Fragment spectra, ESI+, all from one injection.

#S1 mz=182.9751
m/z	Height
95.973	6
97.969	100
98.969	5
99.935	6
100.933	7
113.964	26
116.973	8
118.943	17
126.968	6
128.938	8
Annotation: Reads as inorganic or metal-containing ion. Confidence 0.80. RT 1150 s.

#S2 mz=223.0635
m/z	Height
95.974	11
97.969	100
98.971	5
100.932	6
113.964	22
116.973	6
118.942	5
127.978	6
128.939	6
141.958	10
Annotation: Reads as iron adduct ion (FeC10H17NO+). Confidence 0.80. RT 1140 s.

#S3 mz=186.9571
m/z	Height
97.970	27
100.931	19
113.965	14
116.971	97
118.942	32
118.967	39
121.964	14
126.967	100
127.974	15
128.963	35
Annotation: Reads as inorganic or metal-containing ion. This scan alone may not settle the call. Confidence 0.64. RT 1190 s.

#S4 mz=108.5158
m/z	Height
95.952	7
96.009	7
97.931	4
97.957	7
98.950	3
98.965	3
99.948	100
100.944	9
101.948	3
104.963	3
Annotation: Reads as inorganic or metal-containing ion. Confidence 0.80. RT 1191 s.

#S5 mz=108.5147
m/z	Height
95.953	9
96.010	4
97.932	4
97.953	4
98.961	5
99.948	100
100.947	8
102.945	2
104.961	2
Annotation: Reads as inorganic or metal-containing ion. Confidence 0.80. RT 1180 s.

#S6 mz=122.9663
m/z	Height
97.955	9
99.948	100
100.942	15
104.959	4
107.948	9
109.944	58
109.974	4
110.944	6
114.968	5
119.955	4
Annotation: Reads as inorganic or metal-containing ion. Confidence 0.80. RT 1127 s.

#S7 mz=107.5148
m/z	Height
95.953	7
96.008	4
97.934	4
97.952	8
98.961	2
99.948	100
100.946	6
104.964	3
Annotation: Reads as inorganic or metal-containing ion. Confidence 0.80. RT 1128 s.

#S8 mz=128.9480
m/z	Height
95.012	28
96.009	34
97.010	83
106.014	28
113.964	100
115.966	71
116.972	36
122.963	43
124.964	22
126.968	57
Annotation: Reads as inorganic or metal-containing ion. Confidence 0.80. RT 1126 s.

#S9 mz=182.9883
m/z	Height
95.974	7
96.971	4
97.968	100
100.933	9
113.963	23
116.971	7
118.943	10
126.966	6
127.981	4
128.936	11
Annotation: Reads as inorganic or metal-containing ion. Confidence 0.80. RT 1192 s.

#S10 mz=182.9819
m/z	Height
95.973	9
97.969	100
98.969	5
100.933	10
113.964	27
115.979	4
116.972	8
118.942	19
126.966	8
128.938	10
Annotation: Reads as inorganic or metal-containing ion. Confidence 0.80. RT 1191 s.

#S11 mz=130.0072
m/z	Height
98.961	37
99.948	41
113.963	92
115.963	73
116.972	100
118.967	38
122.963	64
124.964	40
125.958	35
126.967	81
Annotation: Reads as inorganic or metal-containing ion. Confidence 0.80. RT 1126 s.

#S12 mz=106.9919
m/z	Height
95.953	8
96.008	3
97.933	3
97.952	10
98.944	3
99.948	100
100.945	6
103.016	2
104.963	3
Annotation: Reads as inorganic or metal-containing ion. Confidence 0.80. RT 1133 s.

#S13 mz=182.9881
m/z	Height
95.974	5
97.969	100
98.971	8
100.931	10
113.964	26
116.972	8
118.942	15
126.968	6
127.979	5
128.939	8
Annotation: Reads as inorganic or metal-containing ion. Confidence 0.80. RT 1152 s.

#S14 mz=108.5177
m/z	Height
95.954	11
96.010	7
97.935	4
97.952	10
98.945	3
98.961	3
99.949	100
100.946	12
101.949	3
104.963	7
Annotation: Reads as inorganic or metal-containing ion. Confidence 0.80. RT 1160 s.

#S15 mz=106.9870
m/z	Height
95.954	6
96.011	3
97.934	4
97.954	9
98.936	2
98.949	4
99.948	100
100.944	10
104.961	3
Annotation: Reads as inorganic or metal-containing ion. Confidence 0.80. RT 1147 s.

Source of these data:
Sample origin: Penicillium solitum
MS platform: compact
Study design: Wild type and laeA regulator mutant Penicillium solitum were grown on cheese curd agar and extracted with acetonitrile. The design compares the secondary metabolite profiles of the mutant with wild type, with an uninoculated agar control.
Preparation in this study: Cultures grown on Cheese Curd Agar, extracted with acetonitrile, analysed by LC-MS/MS on a Bruker compact instrument.
Run details: genotype: wild type; extract: acetonitrile; method: LC-MS/MS, Bruker compact; medium: Cheese Curd Agar
Study: 20200304 WT laeA P.solitum extracts
